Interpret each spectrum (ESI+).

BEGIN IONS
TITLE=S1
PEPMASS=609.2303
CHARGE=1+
159.0417 41 C8H8NaO2+
205.0474 4 C9H10NaO4+
397.1245 12 C20H22NaO7+
412.1485 100 C21H25NaO7+•
413.1527 11
609.2309 50 C31H38NaO11+ precursor
END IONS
[M+Na]+ of C31H38O11; a weak lead is COc1cc(CC2COC(c3cc(OC)c(OC(CO)C(O)c4ccc(O)c(OC)c4)c(OC)c3)C2CO)ccc1O or something close to it. It comes off at 4.3 min.
Structure candidates for C31H38O11 [M+Na]+, most likely first: COc1cc(CC2COC(c3cc(OC)c(OC(CO)C(O)c4ccc(O)c(OC)c4)c(OC)c3)C2CO)ccc1O: 0.25; COc1cc(C(O)C(CO)Oc2c(OC)cc(C3Oc4c(OC)cc(CCCO)cc4C3CO)cc2OC)ccc1O: 0.24; something else: 0.51

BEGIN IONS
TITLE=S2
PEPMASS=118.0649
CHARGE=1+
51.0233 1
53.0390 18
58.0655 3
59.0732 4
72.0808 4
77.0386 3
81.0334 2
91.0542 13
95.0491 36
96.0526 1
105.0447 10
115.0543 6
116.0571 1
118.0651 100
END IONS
Ion formula probably C8H8N+. It comes off at 5.7 min.

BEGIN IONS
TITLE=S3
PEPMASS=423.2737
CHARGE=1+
67.0543 13 C5H7+
69.0701 10 C5H9+
79.0543 13 C6H7+
81.0699 31 C6H9+
93.0698 26 C7H9+
95.0855 28 C7H11+
97.0284 36 C5H5O2+
99.0440 32 C5H7O2+
107.0853 23 C8H11+
109.1012 15 C8H13+
121.1011 45 C9H13+
127.0392 25 C6H7O3+
131.0858 10 C10H11+
133.1008 11 C10H13+
135.1167 26 C10H15+
159.1168 12 C12H15+
261.2197 23
320.2947 100
END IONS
Composition C24H39O6+; not identified further. It comes off at 6.5 min.

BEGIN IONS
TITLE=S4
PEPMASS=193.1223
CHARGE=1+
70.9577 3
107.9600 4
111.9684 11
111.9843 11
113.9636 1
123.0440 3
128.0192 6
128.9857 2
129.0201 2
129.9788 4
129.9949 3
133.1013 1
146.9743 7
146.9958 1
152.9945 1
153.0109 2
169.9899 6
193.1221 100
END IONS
Ion formula probably C12H17O2+. It comes off at 6.9 min.

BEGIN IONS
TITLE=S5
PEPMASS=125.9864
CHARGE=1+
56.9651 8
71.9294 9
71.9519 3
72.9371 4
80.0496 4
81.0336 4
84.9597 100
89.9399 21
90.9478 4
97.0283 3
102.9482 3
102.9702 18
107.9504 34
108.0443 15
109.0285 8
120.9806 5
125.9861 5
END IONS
Reads as inorganic or metal-containing ion. It comes off at 15.0 min.

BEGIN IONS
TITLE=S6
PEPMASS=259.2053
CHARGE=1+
81.0700 11 C6H9+
91.0543 24 C7H7+
95.0856 10 C7H11+
105.0701 24 C8H9+
133.1010 12 C10H13+
143.0850 12 C11H11+
145.1008 25 C11H13+
147.1162 12 C11H15+
161.1326 32 C12H17+
172.9525 34
173.1328 12 C13H17+
194.9402 24
195.9692 10
199.1483 13 C15H19+
212.9510 13
217.9563 12
241.1951 31 C18H25+
259.2053 100 C18H27O+ precursor
END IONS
Composition C18H27O+; not identified further. It comes off at 4.9 min.

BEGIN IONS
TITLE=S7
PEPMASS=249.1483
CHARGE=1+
69.0336 28 C4H5O+
83.0492 22 C5H7O+
84.9597 34
93.0700 22 C7H9+
95.0855 21 C7H11+
109.0648 19 C7H9O+
119.0857 33 C9H11+
121.1012 18 C9H13+
125.9863 18
137.0596 18 C8H9O2+
137.0961 26 C9H13O+
143.9968 21
147.0804 94 C10H11O+
165.0547 35 C9H9O3+
203.9382 60
208.9436 53
226.9545 100
249.1479 71 C15H21O3+ precursor
END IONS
Composition C15H21O3+; not identified further. It comes off at 5.0 min.
Structure candidates for C15H20O3 [M+H]+, most likely first: Glechomafuran, Cc1coc2c1CC1OC1(C)CCC1OC1(C)C2: 0.07; CC1=CC2CC3(O)OC(=O)C=C3C(C)(C)C2CC1: 0.03; something else: 0.90

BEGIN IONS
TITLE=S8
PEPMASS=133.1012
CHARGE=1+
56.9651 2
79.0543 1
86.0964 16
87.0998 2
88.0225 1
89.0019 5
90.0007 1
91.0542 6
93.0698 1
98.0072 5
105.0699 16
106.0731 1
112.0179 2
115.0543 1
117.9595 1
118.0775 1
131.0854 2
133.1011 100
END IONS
Losses from the precursor: C2H4 to 105.0699, C3H6 to 91.0542. Fragments with one fitting formula: 131.0854 C10H11+, 105.0699 C8H9+, 93.0698 C7H9+, 91.0542 C7H7+, 79.0543 C6H7+. Often a marker: 91.0542 (benzyl or tropylium); isomers are possible. It comes off at 4.6 min.

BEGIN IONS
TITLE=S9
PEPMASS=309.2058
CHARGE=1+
55.0182 29 C3H3O+
55.0547 4 C4H7+
83.0855 11 C6H11+
95.0855 18 C7H11+
111.0805 100 C7H11O+
119.0855 13 C9H11+
137.0964 22 C9H13O+
139.0387 4
153.0911 22 C9H13O2+
203.8966 4
220.9061 18
221.9064 39
222.9059 15
239.9169 6
240.9136 3
243.9229 4
244.9224 5
254.2022 3
END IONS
Ion formula probably C18H29O4+. It comes off at 7.5 min.

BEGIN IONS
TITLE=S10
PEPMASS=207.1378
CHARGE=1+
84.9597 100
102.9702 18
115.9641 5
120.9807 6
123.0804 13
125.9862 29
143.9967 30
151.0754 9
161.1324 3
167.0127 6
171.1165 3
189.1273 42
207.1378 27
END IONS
Composition C13H19O2+; not identified further. This scan alone may not settle the call. Some main peaks are unassigned, so the spectrum may be mixed. It comes off at 4.7 min.

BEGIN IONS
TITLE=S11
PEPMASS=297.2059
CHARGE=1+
67.0544 30 C5H7+
69.0700 24 C5H9+
81.0699 41 C6H9+
83.0855 20 C6H11+
95.0854 56 C7H11+
97.1012 27 C7H13+
107.0855 25 C8H11+
109.1011 40 C8H13+
123.1169 21 C9H15+
125.0961 33 C8H13O+
135.1166 27 C10H15+
204.9329 22
214.9172 21
232.9279 100
233.1905 31 C16H25O+
250.9384 66
251.2004 38 C16H27O2+
279.2312 26
END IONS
Ion formula probably C17H29O4+. It comes off at 6.3 min.

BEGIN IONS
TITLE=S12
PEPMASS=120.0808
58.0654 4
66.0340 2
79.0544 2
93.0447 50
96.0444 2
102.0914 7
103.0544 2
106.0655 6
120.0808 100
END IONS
Ion formula probably C8H10N+. It comes off at 11.9 min.

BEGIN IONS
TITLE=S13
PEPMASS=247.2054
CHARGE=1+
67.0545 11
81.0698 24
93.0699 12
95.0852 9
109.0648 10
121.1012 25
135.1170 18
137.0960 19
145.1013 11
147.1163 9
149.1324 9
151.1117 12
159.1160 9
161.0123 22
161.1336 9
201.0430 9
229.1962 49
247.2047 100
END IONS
Fragments with one fitting formula: 151.1117 C10H15O+, 149.1324 C11H17+, 147.1163 C11H15+, 145.1013 C11H13+, 137.0960 C9H13O+, 135.1170 C10H15+, 121.1012 C9H13+, 109.0648 C7H9O+, 95.0852 C7H11+, 93.0699 C7H9+, 81.0698 C6H9+, 67.0545 C5H7+. It comes off at 4.7 min.

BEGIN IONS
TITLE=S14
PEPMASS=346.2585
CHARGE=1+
67.0543 8 C5H7+
69.0699 6 C5H9+
81.0700 6 C6H9+
93.0697 7 C7H9+
95.0857 5 C7H11+
97.1011 8 C7H13+
107.0856 26 C8H11+
109.1010 33 C8H13+
125.0960 14 C8H13O+
133.1009 6 C10H13+
155.1069 40 C9H15O2+
159.1167 5 C12H15+
173.1172 100 C9H17O3+
189.1119 14 C9H17O4+
263.0940 4
275.2008 18 C18H27O2+
281.1062 8
329.2094 4
END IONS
Ion C18H36NO5+, likely [M+NH4]+ of C18H32O5; structure open. Class: Fatty Acyls. It comes off at 4.7 min.

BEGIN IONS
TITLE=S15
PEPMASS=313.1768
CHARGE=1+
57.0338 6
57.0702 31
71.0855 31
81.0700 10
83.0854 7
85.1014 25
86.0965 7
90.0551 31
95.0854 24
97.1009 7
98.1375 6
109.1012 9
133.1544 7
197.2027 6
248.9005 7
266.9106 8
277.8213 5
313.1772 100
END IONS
Fragments with one fitting formula: 109.1012 C8H13+, 97.1009 C7H13+, 95.0854 C7H11+, 90.0551 C3H8NO2+, 86.0965 C5H12N+, 85.1014 C6H13+, 83.0854 C6H11+, 81.0700 C6H9+, 71.0855 C5H11+, 57.0702 C4H9+, 57.0338 C3H5O+. Often a marker: 86.0965 (leucine or isoleucine immonium); isomers are possible. It comes off at 6.8 min.

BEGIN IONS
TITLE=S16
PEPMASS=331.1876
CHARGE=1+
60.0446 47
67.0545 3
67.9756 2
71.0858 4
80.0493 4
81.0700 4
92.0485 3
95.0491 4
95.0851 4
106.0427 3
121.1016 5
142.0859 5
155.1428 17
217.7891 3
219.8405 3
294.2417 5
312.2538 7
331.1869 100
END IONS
Composition C18H28NaO4+; not identified further. Another ion of the same compound would help confirm this. It comes off at 5.0 min.

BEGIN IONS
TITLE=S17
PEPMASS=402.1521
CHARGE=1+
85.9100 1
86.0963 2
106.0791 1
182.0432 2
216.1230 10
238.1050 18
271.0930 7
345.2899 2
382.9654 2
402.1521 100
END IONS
Fragments with one fitting formula: 86.0963 C5H12N+. It comes off at 4.6 min.

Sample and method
Species named by the depositors: Mammalia
Mass spectrometer: Q Exactive
Extract: 50% methanol
Material: in vitro digested food
Method: LC-MS/MS, Q Exactive, DDA
Study: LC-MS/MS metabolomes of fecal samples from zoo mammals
